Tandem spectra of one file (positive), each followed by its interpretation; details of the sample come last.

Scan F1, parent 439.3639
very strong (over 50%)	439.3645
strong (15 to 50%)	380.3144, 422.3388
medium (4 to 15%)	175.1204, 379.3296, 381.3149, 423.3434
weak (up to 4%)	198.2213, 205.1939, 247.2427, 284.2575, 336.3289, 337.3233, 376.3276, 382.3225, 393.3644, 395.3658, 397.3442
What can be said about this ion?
A weak lead: FA 18:1 amide of arginine, C24H46N4O3, [M+H]+. Observed at 6.9 min.
Annotated peaks: 439.3645 C24H47N4O3+ (precursor) | 422.3388 C24H44N3O3+ (loss of NH3) | 284.2575 C17H34NO2+ | 247.2427 C18H31+ | 198.2213 C13H28N+

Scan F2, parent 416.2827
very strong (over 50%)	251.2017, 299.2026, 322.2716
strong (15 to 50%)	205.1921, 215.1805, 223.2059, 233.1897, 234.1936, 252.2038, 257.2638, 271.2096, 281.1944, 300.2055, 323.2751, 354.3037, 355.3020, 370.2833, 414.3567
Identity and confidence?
Best ion formula, uncertain: C22H42NO4S+. Another ion of the same compound would help confirm this. Observed at 7.0 min.

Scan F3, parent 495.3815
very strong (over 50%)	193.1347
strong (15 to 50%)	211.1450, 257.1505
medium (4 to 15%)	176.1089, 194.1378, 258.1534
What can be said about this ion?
Tentative formulas, best first: C26H56O6P+ (78% of fragment height). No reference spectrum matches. Observed at 7.8 min.

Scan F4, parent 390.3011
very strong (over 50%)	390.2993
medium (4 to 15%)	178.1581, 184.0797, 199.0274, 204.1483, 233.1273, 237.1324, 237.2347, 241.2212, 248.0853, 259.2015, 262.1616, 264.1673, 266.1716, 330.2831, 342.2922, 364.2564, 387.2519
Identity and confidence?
Best ion formula, uncertain: C24H40NO3+. This scan alone may not settle the call. Observed at 8.0 min.

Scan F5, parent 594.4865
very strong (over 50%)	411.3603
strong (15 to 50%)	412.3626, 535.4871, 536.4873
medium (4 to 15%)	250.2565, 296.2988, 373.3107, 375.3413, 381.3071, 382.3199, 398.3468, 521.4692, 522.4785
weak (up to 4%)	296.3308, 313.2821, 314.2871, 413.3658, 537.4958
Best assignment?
Tentative formulas, best first: C39H64NO3+ (45% of fragment height). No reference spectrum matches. Observed at 8.1 min.

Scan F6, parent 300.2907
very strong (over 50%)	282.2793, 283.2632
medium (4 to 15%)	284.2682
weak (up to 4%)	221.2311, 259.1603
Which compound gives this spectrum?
C18H38NO2+; most likely C18H37NO2 as [M+H]+. No structure assigned. This scan alone may not settle the call. Observed at 7.5 min.
Annotated peaks: 283.2632 C18H35O2+ (loss of NH3) | 282.2793 C18H36NO+ (loss of H2O)
Candidates for C18H37NO2 [M+H]+, with the chance of each: Palmitoylethanolamide, CCCCCCCCCCCCCCCC(=O)NCCO, p=21% | not listed, p=79%

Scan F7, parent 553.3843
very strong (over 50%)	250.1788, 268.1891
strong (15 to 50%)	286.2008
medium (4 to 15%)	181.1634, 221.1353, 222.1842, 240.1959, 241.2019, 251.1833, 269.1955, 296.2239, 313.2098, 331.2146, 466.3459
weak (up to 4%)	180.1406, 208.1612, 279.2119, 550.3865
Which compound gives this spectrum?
Best ion formula, uncertain: C30H53N2O7+. Observed at 8.5 min.

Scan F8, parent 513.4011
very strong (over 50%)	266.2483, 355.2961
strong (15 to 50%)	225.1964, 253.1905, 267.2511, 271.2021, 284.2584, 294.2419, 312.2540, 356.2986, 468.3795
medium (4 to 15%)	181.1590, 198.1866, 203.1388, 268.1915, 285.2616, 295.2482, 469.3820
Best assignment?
Best ion formula, uncertain: C27H53N4O5+. Observed at 7.1 min.
Annotated peaks: 468.3795 C26H50N3O4+ (loss of CH3NO) | 355.2961 C20H39N2O3+ | 312.2540 C18H34NO3+ | 294.2419 C18H32NO2+ | 284.2584 C17H34NO2+ | 271.2021 C14H27N2O3+ | 268.1915 C15H26NO3+ | 266.2483 C17H32NO+ | 253.1905 C14H25N2O2+ | 225.1964 C13H25N2O+ | 203.1388 C9H19N2O3+ | 181.1590 C12H21O+

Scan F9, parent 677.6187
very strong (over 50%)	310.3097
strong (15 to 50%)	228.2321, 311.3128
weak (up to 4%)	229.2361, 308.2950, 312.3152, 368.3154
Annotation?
Tentative formulas, best first: C42H81N2O4+ (71% of fragment height). The first would be C42H80N2O4 as [M+H]+. If C42H81N2O4+: assigned ions: 310.3097 C20H40NO+, 228.2321 C14H30NO+. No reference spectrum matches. Observed at 8.5 min.

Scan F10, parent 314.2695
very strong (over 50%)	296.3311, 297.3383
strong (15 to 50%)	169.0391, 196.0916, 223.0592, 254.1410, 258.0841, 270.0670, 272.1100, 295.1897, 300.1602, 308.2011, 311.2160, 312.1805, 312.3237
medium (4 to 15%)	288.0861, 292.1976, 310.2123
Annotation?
Best ion formula, uncertain: C18H36NO3+. Much of the strong signal is not assigned to this ion. Observed at 7.1 min.

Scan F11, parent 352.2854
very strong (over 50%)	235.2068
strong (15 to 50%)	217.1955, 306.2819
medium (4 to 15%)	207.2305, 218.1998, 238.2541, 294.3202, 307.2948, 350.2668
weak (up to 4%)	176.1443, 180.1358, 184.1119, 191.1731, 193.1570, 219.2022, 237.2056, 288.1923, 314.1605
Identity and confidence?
The ion is C21H38NO3+. This scan alone may not settle the call. Observed at 7.6 min.

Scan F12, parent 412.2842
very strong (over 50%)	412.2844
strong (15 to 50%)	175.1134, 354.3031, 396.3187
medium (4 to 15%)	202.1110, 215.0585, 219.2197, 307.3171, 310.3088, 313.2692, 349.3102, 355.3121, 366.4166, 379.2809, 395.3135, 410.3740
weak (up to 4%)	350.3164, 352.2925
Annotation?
Best ion formula, uncertain: C26H38NO3+. Observed at 8.0 min.

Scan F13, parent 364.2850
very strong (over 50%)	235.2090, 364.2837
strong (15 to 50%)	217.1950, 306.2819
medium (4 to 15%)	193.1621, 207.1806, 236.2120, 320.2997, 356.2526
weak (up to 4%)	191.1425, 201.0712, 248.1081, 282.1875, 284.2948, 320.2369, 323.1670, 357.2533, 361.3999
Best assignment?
Best ion formula, uncertain: C22H38NO3+. Observed at 8.2 min.

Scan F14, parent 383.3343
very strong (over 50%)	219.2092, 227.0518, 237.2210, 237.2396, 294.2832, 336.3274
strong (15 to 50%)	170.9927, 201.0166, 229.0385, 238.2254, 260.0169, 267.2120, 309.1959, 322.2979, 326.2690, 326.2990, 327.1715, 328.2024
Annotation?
The ion is C23H44NO3+. The selected precursor is its M+1 isotope peak. Observed at 8.6 min.

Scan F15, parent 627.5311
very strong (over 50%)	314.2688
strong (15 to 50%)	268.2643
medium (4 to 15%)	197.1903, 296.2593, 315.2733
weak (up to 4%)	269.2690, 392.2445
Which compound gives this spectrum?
Best ion formula, uncertain: C36H71N2O6+. Observed at 7.2 min.
Annotated peaks: 314.2688 C18H36NO3+ | 296.2593 C18H34NO2+ | 268.2643 C17H34NO+ | 197.1903 C13H25O+

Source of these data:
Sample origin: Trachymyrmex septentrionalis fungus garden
Mass spectrometer: maXis
Study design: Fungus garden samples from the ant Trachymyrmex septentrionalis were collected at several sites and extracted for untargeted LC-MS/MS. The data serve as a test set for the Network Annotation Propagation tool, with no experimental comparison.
Extract: dichloromethane/methanol
Method: C18 reversed phase, ESI, maXis Q-TOF
Material: fungus garden
Dataset: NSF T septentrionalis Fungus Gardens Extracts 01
